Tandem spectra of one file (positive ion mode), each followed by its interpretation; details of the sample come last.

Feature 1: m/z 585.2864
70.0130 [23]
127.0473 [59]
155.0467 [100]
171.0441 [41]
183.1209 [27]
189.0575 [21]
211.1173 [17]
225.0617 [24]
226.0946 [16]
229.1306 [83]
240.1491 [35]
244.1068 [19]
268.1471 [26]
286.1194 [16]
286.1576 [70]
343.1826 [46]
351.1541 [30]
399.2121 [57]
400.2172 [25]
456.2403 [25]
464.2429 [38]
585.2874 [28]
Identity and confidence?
Mass differences fit C5H7NO3 to 456.2403. Formula: undetermined. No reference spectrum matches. RT = 146 s

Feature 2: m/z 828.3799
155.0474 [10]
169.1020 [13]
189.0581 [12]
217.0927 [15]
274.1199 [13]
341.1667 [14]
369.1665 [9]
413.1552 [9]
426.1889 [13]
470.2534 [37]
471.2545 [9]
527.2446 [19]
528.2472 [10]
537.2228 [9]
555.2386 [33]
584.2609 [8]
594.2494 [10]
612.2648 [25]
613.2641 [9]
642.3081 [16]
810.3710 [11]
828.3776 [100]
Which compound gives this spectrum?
Mass differences fit H2O to 810.3710. Low-mass fragments fit 169.1020 C13H13+. Formula: undetermined. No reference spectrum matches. RT = 136 s

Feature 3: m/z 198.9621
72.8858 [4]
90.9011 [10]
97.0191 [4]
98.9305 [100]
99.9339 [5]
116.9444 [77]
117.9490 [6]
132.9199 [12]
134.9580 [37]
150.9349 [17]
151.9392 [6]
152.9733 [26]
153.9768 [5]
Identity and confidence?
Likely inorganic or metal-containing ion. Estimated probability 0.80. RT = 233 s

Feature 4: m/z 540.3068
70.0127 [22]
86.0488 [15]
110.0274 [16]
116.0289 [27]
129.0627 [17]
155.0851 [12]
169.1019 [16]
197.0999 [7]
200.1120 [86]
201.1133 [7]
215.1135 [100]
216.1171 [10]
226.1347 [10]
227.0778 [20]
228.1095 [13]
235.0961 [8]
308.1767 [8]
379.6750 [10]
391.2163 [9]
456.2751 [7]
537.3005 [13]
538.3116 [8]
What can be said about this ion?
Low-mass fragments fit 169.1019 C13H13+. Formula: undetermined. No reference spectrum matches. RT = 188 s

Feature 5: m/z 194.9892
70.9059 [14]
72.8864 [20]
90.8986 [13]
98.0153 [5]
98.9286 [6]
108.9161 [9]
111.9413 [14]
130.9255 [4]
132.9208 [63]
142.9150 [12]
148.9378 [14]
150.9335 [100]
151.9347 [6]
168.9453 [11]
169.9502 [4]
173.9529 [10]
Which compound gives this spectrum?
Likely inorganic or metal-containing ion. Estimated probability 0.80. RT = 100 s

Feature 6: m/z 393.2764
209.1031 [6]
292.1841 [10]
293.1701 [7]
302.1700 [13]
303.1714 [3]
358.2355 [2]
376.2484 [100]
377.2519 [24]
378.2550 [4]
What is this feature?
Mass differences fit NH3 to 376.2484. Candidate ion formulas, none certain: C22H37N2O4+ (56% of fragment height). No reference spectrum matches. RT = 269 s

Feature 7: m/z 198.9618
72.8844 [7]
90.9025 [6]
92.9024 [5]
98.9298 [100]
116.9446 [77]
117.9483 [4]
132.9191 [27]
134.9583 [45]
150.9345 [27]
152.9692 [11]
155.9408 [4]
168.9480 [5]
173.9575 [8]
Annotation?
Likely inorganic or metal-containing ion. Estimated probability 0.80. RT = 243 s

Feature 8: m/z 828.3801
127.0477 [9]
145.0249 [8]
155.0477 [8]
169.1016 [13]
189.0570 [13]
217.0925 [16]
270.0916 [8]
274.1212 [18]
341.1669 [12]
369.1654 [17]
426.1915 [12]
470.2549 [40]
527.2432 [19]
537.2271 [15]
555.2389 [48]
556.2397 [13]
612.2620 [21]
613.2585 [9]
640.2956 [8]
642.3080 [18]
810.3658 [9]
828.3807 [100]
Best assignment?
Mass differences fit H2O to 810.3658. Low-mass fragments fit 169.1016 C13H13+. Formula: undetermined. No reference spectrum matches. RT = 138 s

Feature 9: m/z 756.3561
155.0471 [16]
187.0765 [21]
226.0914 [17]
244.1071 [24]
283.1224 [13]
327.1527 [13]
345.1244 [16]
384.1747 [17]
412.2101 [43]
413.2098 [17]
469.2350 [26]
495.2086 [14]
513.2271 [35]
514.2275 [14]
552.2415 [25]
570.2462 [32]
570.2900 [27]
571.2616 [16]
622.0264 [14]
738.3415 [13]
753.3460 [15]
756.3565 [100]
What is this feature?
Mass differences fit H2O to 738.3415. Candidate ion formulas, none certain: C35H54N3O15+ (91% of fragment height). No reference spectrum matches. RT = 101 s

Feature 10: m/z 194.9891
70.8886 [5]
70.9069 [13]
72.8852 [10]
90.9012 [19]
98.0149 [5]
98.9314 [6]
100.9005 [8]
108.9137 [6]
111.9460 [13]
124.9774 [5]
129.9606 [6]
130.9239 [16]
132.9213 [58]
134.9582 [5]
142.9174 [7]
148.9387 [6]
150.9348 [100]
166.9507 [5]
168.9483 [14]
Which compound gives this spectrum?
Likely inorganic or metal-containing ion. Estimated probability 0.80. RT = 121 s

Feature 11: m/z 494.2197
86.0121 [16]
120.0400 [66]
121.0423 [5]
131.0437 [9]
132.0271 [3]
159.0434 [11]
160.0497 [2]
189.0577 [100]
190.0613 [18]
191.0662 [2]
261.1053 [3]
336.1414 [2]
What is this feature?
Formula: undetermined. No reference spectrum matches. RT = 109 s

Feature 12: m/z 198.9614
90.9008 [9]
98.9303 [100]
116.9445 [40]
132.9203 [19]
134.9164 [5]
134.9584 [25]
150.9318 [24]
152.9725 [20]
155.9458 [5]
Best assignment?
Likely inorganic or metal-containing ion. Estimated probability 0.80. RT = 281 s

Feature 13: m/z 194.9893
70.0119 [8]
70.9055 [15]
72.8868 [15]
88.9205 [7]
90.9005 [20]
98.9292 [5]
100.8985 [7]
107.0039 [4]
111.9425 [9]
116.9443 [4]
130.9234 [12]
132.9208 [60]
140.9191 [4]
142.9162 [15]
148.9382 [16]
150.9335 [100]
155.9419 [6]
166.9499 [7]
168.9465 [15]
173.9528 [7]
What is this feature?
Likely inorganic or metal-containing ion. Estimated probability 0.80. RT = 104 s

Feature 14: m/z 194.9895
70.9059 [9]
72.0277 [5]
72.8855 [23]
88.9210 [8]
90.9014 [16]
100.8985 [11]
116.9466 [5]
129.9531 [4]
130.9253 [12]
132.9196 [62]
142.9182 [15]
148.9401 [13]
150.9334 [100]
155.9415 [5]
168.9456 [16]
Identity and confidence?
Likely inorganic or metal-containing ion. Estimated probability 0.80. RT = 115 s

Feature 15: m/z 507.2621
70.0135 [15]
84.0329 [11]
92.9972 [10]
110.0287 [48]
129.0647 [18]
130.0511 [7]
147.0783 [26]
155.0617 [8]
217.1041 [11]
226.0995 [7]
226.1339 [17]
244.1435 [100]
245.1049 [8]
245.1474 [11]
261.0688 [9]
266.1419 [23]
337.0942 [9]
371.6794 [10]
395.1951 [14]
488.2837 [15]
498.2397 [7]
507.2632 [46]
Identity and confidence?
Formula: undetermined. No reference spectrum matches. RT = 217 s

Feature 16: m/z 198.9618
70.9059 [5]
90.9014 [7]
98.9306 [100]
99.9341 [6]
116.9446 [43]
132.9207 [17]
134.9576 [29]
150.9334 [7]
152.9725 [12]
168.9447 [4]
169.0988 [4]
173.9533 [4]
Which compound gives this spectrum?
Likely inorganic or metal-containing ion. Estimated probability 0.80. RT = 241 s

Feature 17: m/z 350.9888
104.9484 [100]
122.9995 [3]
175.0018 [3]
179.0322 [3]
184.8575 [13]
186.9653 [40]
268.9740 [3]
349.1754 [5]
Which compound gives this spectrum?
Likely inorganic or metal-containing ion. Estimated probability 0.80. RT = 362 s

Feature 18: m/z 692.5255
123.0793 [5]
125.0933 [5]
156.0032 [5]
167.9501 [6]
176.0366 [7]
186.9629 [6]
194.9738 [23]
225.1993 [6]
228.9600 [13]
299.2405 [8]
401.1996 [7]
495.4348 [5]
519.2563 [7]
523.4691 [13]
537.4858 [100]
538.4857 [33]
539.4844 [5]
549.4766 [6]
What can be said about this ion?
Ion C37H75NO8P+, likely [M+H]+ of C37H74NO8P; structure open. Likely class: Glycerophospholipids. Estimated probability 0.88. RT = 353 s.
Fragment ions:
538.4857 C33H64NO4+ (C4H11O4P lost)
537.4858 C34H65O4+ (C3H10NO4P lost)
523.4691 C33H63O4+ (C4H12NO4P lost)
186.9629 C2H4O8P+
123.0793 C8H11O+
Candidates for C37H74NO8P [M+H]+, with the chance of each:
CCCCCCCCCCCCCCCC(=O)OCC(COP(=O)(O)OCCNC)OC(=O)CCCCCCCCCCCCCC 0.09
CCCCCCCCCCCCCCCC(=O)OC(COC(=O)CCCCCCCCCCCCCC)COP(=O)(O)OCCNC 0.06
none of these 0.85

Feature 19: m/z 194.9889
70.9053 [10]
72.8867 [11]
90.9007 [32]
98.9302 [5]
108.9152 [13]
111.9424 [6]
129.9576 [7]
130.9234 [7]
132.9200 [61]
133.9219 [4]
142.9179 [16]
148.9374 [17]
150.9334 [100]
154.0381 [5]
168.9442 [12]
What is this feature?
Likely inorganic or metal-containing ion. Estimated probability 0.80. RT = 102 s

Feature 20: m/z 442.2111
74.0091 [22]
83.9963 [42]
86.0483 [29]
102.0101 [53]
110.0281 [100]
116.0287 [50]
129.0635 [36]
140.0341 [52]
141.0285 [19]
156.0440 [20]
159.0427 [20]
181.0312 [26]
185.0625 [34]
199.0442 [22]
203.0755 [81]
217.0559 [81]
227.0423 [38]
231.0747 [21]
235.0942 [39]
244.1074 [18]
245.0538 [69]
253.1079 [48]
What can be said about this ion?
Low-mass fragments fit 141.0285 C5H5N2O3+, 140.0341 C6H6NO3+. Formula: undetermined. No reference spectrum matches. RT = 160 s

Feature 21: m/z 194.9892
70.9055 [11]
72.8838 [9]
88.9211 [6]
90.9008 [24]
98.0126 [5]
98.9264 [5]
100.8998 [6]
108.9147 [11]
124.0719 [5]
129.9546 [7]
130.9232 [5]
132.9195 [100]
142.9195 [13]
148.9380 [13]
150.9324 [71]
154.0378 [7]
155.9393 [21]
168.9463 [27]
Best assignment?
Likely inorganic or metal-containing ion. Estimated probability 0.80. RT = 123 s

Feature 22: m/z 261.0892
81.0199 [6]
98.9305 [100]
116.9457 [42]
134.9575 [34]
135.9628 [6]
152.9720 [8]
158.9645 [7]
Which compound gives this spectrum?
Likely inorganic or metal-containing ion. Estimated probability 0.80. RT = 230 s

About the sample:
Organism or sample type: Xenorhabdus hominickii
Acquired on: impact HD
Study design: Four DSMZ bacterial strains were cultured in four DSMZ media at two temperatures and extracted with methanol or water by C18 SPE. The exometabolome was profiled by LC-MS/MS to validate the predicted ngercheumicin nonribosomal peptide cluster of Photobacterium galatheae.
Run details: strain: DSM 17903; extract: water; setting: growth temperature 30 C; medium: DSMZ medium 514
Project: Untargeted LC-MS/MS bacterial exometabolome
